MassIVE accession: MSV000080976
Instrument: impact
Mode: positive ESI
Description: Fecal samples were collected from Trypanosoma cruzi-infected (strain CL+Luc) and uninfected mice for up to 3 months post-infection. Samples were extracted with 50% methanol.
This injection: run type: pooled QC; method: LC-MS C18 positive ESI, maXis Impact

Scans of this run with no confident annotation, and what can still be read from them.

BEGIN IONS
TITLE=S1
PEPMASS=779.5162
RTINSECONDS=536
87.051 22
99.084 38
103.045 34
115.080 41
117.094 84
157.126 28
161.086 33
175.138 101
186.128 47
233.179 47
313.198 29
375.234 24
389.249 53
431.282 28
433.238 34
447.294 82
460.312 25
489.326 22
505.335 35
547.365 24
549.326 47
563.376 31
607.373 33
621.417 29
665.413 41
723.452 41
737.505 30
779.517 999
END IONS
Precursor loses C2H2O to 737.505, C4H8 to 723.452. No formula scored well. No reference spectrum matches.

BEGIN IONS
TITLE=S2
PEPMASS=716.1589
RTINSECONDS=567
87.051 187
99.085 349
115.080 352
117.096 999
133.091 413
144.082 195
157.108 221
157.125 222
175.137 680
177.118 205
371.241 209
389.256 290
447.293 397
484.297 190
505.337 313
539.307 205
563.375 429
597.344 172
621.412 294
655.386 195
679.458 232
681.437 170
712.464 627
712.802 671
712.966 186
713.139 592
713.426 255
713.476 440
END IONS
No formula scored well. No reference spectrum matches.

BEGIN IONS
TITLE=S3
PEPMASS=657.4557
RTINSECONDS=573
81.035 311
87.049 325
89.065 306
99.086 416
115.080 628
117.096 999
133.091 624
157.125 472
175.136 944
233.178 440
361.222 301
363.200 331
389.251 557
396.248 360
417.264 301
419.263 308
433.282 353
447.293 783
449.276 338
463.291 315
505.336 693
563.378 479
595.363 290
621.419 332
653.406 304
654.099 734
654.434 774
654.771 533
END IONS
Tentative composition C34H66NaO10+. The call may need more than this one scan. Some main peaks are unassigned, so the spectrum may be mixed.
